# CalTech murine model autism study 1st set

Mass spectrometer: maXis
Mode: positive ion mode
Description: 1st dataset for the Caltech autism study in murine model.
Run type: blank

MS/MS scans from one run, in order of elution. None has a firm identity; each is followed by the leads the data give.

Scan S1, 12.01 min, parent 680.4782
251.0494 13
383.1340 19
439.2029 19 C26H32O4P+
495.2676 58 C30H40O4P+
551.3270 44 C34H48O4P+
607.3873 45 C38H56O4P+ loss of C4H11N
663.4457 100
664.4549 36 C42H65O4P+•
665.4541 22 C41H64NO4P+•
677.4092 26
Result: Tentative composition C42H67NO4P+.

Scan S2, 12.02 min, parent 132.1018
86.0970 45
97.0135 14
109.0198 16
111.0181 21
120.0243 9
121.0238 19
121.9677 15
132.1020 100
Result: [M+H]+ of C6H13NO2; a weak lead is Leucine, CC(C)CC(N)C(=O)O or something close to it.

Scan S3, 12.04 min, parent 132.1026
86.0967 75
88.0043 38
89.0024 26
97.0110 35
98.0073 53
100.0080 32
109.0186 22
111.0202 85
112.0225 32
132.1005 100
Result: Likely formula C6H13NO2 ([M+H]+, ion C6H14NO2+). Much of the strong signal is not assigned to this ion.

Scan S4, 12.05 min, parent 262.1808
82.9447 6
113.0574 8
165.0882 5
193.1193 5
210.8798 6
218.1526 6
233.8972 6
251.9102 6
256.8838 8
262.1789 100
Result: Tentative composition C16H24NO2+. This scan alone may not settle the call.

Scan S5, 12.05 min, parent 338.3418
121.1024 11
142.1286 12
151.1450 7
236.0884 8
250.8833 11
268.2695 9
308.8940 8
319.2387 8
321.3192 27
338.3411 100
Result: Tentative composition C22H44NO+. This scan alone may not settle the call.

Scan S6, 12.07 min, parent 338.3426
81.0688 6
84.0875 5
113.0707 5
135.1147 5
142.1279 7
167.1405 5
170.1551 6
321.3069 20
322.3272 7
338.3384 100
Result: Tentative composition C22H44NO+. This scan alone may not settle the call.

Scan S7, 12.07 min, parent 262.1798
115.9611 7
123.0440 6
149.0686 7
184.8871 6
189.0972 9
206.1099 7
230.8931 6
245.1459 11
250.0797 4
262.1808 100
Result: Tentative composition C16H24NO2+.

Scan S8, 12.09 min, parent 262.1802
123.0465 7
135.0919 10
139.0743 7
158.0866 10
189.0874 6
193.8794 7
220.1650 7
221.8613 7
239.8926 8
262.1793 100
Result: Tentative composition C16H24NO2+. This scan alone may not settle the call.

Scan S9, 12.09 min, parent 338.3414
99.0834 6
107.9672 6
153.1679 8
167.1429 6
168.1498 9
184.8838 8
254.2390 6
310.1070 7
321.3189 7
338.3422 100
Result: Tentatively the lipid FA 22:1 amide (C22H43NO, [M+H]+).

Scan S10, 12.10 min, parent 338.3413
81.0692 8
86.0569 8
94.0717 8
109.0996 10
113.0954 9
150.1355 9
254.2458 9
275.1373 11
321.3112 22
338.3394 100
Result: Likely formula C22H43NO ([M+H]+, ion C22H44NO+).

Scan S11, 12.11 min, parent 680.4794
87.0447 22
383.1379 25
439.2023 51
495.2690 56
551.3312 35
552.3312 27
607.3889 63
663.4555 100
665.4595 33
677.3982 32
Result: Tentative composition C42H67NO4P+. This scan alone may not settle the call.

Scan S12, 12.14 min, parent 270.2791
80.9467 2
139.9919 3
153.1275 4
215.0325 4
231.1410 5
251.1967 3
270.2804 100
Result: Tentative composition C17H36NO+. This scan alone may not settle the call.

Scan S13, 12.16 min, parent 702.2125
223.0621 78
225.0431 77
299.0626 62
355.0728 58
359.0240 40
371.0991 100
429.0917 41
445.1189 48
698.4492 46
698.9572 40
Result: Reads as siloxane background ion. This scan alone may not settle the call.

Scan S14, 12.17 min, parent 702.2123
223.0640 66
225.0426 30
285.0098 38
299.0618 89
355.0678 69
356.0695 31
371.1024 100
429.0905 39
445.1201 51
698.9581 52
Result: Reads as siloxane background ion.

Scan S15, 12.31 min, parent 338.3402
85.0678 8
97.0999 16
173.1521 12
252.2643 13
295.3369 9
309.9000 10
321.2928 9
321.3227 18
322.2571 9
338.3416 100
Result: Tentative composition C22H44NO+. This scan alone may not settle the call.

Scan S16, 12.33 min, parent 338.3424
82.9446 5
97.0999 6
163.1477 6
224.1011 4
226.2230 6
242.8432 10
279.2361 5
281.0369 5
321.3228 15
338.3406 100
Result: Tentative composition C22H44NO+. This scan alone may not settle the call.

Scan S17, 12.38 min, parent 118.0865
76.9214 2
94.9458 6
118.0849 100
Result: Tentative composition C5H12NO2+. This scan alone may not settle the call.

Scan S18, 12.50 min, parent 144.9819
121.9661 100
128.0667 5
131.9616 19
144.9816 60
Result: Reads as inorganic or metal-containing ion.

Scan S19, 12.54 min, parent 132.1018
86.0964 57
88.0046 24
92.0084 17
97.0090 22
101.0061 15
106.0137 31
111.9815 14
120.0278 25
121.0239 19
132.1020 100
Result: Likely formula C6H13NO2 ([M+H]+, ion C6H14NO2+). Much of the strong signal is not assigned to this ion.

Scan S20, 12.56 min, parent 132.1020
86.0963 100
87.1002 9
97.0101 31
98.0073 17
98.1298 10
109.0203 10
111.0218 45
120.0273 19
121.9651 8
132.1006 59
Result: [M+H]+ of C6H13NO2; a weak lead is Leucine, CC(C)CC(N)C(=O)O or something close to it.

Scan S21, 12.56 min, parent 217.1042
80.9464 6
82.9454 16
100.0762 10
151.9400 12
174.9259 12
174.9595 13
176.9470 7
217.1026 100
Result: Reads as inorganic or metal-containing ion. This scan alone may not settle the call.

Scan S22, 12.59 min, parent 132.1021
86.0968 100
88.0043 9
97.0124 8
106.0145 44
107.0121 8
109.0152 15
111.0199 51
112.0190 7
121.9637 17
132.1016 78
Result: Composition C6H14NO2+; not identified further. This scan alone may not settle the call.

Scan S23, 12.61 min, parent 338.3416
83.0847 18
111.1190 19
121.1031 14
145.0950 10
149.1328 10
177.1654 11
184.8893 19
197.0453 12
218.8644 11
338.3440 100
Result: Unknown.

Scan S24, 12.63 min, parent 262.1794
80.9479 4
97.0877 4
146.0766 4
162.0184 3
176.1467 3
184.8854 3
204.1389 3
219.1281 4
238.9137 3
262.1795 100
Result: Tentative composition C16H24NO2+.

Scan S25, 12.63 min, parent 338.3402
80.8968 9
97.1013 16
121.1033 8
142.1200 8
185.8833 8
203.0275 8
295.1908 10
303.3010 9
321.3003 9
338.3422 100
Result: Tentative composition C22H44NO+.

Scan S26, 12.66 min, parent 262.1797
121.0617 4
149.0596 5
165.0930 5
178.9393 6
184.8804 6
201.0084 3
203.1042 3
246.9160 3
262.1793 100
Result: Tentative composition C16H24NO2+.

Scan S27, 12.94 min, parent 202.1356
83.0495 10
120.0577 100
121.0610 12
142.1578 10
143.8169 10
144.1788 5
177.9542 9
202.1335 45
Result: No confident match or formula.

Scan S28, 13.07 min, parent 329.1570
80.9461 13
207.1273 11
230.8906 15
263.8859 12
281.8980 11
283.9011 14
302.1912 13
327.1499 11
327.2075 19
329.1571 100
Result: Not annotated.

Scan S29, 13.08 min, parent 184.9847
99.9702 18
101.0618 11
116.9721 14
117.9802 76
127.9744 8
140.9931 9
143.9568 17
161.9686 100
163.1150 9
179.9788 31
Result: Reads as inorganic or metal-containing ion.

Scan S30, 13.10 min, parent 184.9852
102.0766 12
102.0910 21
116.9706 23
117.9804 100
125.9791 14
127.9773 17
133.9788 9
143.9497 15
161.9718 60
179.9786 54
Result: Reads as inorganic or metal-containing ion.

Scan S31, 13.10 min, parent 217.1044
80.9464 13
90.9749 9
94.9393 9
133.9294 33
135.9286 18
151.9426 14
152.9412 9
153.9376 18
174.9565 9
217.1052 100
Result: Reads as inorganic or metal-containing ion. This scan alone may not settle the call.

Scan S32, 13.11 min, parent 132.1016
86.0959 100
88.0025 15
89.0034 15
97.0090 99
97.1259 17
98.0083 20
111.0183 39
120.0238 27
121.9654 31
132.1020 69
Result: Likely formula C6H13NO2 ([M+H]+, ion C6H14NO2+). Much of the strong signal is not assigned to this ion.

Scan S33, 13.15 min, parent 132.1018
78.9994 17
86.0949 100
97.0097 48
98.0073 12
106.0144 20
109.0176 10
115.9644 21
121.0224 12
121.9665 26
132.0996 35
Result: Composition C6H14NO2+; not identified further. This scan alone may not settle the call. Much of the strong signal is not assigned to this ion.

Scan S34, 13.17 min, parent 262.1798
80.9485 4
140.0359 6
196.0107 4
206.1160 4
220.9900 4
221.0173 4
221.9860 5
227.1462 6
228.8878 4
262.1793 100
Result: Tentative composition C16H24NO2+.
